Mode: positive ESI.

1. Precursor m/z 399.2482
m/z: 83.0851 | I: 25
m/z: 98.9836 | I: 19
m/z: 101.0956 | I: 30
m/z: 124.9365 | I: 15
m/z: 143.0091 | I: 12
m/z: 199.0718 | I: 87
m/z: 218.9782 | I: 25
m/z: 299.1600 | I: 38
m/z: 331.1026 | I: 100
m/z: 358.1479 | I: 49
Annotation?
The ion is C18H40O7P+. Likely class: Organic phosphoric acids and derivatives. Confidence 1.00. Eluted at 12.2 min.
Peak formulas, by exact mass: m/z 83.0851 C6H11+; m/z 98.9836 H4O4P+; m/z 101.0956 C6H13O+; m/z 143.0091 C2H8O5P+; m/z 199.0718 C6H16O5P+; m/z 299.1600 C12H28O6P+

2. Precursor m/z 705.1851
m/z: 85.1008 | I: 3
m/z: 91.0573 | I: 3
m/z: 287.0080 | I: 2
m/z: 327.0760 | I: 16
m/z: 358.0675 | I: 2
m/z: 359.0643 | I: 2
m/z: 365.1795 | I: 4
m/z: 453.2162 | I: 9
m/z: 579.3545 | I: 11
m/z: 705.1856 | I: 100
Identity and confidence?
Low-mass fragments fit 85.1008 C6H13+. Formula: undetermined. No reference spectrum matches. Eluted at 12.2 min.

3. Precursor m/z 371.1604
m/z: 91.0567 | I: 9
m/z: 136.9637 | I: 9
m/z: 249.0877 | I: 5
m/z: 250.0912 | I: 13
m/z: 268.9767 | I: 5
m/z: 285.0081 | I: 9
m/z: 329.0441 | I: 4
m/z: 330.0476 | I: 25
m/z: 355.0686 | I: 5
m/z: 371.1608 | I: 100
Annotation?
Reads as siloxane background ion. This scan alone may not settle the call. Confidence 0.93. Eluted at 12.2 min.

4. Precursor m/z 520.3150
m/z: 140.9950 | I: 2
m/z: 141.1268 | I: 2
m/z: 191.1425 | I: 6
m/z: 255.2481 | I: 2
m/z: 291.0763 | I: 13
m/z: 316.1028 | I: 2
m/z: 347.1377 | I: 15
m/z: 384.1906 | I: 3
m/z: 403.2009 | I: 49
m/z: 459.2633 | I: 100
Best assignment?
Candidate ion formulas, none certain: C29H47NO5P+, score 0.45. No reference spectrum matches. Eluted at 12.3 min.

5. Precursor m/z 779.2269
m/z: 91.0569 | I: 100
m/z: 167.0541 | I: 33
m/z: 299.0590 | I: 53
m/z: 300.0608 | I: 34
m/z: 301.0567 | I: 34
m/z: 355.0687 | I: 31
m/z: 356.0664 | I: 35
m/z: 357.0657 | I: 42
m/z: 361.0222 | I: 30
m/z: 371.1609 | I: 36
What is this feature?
Formula: undetermined. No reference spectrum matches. Eluted at 12.4 min.

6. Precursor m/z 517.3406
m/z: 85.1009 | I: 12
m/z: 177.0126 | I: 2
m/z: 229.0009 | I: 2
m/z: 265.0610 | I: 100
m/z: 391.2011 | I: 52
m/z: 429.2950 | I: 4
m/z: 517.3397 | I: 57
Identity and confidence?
Best ion formula, uncertain: C31H50O4P+. Likely class: Organic phosphoric acids and derivatives. Confidence 0.88. Eluted at 12.5 min.
Peak formulas, by exact mass: m/z 85.1009 C6H13+; m/z 265.0610 C13H14O4P+; m/z 391.2011 C22H32O4P+; m/z 517.3397 C31H50O4P+ precursor

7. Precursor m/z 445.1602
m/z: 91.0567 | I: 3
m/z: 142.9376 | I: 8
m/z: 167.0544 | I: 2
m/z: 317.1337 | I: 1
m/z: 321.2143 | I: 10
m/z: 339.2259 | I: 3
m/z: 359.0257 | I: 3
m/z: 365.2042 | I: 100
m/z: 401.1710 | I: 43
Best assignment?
Precursor loses CO2 to 401.1710, SO3 to 365.2042. Candidate ion formulas, none certain: C19H29N2O8S+, score 0.16. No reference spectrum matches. Eluted at 12.5 min.

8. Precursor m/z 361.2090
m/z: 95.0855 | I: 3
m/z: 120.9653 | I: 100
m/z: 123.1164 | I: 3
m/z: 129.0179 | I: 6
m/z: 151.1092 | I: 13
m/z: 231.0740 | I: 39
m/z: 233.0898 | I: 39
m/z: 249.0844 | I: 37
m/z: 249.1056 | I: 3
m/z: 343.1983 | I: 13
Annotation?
Likely formula C16H35O5P ([M+Na]+, ion C16H35NaO5P+). Likely class: Organic phosphoric acids and derivatives. Confidence 0.95. Eluted at 12.9 min.
Peak formulas, by exact mass: m/z 151.1092 C8H16NaO+; m/z 231.0740 C8H17NaO4P+; m/z 233.0898 C8H19NaO4P+; m/z 249.0844 C8H19NaO5P+; m/z 343.1983 C16H33NaO4P+

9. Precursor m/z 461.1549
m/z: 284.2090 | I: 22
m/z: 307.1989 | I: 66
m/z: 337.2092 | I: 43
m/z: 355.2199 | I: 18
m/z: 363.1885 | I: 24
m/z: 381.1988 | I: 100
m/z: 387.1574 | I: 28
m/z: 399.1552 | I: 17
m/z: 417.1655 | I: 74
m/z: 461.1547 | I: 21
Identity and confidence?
Precursor loses CO2 to 417.1655, SO3 to 381.1988. Formula: undetermined. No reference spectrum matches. Eluted at 13.0 min.

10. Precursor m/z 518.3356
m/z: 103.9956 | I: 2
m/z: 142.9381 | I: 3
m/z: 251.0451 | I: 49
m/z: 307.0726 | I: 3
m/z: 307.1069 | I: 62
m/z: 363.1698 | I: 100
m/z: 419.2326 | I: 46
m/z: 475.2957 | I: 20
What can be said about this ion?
Best ion formula, uncertain: C30H49NO4P+. Confidence 0.70. Eluted at 13.0 min.
Peak formulas, by exact mass: m/z 251.0451 C12H12O4P+; m/z 307.1069 C16H20O4P+; m/z 363.1698 C20H28O4P+; m/z 419.2326 C24H36O4P+

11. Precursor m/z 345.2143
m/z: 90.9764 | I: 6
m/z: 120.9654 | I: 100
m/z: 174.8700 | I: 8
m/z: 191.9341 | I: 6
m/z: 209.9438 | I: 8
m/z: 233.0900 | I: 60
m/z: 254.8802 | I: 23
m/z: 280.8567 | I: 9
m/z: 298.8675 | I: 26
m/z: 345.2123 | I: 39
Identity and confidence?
The ion is C16H35NaO4P+. Some main peaks are unassigned, so the spectrum may be mixed. Eluted at 13.1 min.

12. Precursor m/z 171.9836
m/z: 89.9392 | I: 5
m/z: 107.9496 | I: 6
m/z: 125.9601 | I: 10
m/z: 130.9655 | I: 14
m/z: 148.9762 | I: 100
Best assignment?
Reads as inorganic or metal-containing ion. Confidence 0.80. Eluted at 13.1 min.

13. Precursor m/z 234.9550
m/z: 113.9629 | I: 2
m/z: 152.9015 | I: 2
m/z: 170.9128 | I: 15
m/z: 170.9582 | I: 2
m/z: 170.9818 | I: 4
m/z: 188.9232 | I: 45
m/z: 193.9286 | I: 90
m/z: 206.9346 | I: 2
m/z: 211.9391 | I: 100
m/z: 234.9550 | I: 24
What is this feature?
Reads as inorganic or metal-containing ion. Confidence 0.80. Eluted at 13.1 min.

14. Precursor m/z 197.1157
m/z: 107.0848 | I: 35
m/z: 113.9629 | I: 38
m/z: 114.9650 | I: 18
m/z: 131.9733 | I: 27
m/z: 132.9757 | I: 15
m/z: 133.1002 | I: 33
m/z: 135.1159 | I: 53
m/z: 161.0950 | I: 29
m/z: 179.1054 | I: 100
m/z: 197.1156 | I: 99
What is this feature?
Likely Loliolide, CC1(C)CC(O)CC2(C)OC(=O)C=C12 or a close isomer (C11H16O3, [M+H]+). Likely class: Benzofurans. Confidence 0.77. Eluted at 13.5 min.
Candidates for C11H16O3 [M+H]+, with the chance of each: Loliolide, CC1(C)CC(O)CC2(C)OC(=O)C=C12, p=0.43; something else, p=0.57
Peak formulas, by exact mass: m/z 107.0848 C8H11+; m/z 133.1002 C10H13+; m/z 135.1159 C10H15+; m/z 161.0950 C11H13O+; m/z 179.1054 C11H15O2+; m/z 197.1156 C11H17O3+ precursor

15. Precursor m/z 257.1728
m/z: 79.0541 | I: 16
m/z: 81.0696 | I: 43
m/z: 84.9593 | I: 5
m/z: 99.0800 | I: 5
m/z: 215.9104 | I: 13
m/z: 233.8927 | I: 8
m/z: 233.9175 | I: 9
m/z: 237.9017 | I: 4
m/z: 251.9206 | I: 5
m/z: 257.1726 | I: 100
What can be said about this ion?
Low-mass fragments fit 99.0800 C6H11O+, 81.0696 C6H9+, 79.0541 C6H7+. Formula: undetermined. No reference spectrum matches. Eluted at 13.5 min.

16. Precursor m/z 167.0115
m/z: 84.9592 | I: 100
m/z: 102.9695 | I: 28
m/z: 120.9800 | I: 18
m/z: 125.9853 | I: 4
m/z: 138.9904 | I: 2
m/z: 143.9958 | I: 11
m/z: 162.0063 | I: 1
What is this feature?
Reads as inorganic or metal-containing ion. Confidence 0.80. Eluted at 13.5 min.

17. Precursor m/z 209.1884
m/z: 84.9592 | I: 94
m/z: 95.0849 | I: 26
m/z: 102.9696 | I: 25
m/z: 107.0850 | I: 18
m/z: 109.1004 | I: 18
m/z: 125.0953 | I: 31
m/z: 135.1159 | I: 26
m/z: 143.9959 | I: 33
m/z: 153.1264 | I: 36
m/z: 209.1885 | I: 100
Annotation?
The ion is C14H25O+. Eluted at 13.5 min.

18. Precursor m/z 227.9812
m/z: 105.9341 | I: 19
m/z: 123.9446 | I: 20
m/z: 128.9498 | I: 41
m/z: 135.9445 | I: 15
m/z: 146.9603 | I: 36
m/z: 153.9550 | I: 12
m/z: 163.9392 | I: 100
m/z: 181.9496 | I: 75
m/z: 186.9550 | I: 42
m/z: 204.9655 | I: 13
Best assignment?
Reads as inorganic or metal-containing ion. Confidence 0.80. Eluted at 13.5 min.

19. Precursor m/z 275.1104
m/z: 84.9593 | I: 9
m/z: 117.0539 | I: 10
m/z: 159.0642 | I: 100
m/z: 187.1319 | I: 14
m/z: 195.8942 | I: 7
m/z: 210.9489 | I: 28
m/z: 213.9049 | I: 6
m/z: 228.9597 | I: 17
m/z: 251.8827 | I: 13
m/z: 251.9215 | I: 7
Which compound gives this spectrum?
Best ion formula, uncertain: C12H19O7+. Confidence 0.56. Eluted at 13.5 min.
Candidates for C12H18O7 [M+H]+, with the chance of each: 2,3-diacetyloxypropyl 4-oxopentanoate, CC(=O)CCC(=O)OCC(COC(C)=O)OC(C)=O, p=0.19; CC(=O)CCC(=O)OC(COC(C)=O)COC(C)=O (in silico), p=0.07; something else, p=0.74
Peak formulas, by exact mass: m/z 117.0539 C5H9O3+; m/z 159.0642 C7H11O4+; m/z 187.1319 C10H19O3+

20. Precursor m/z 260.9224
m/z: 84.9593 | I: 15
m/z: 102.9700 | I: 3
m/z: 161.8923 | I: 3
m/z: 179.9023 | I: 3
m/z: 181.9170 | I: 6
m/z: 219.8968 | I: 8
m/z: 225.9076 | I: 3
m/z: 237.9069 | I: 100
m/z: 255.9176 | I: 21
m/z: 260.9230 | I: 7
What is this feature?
Reads as inorganic or metal-containing ion. Confidence 0.80. Eluted at 13.7 min.

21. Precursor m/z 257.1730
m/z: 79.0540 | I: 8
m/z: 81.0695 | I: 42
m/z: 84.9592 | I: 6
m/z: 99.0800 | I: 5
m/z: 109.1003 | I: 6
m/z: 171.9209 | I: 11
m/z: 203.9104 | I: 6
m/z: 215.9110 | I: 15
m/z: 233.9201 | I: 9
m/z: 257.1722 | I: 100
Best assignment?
Low-mass fragments fit 109.1003 C8H13+, 99.0800 C6H11O+, 81.0695 C6H9+, 79.0540 C6H7+. Formula: undetermined. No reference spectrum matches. Eluted at 14.5 min.

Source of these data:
Source given for the study: environmental samples
Acquired on: Q Exactive
Setting: BEAST 2018 mesocosm experiment
Material: sea spray aerosol
Bloom: 2
Time: time point B
Title: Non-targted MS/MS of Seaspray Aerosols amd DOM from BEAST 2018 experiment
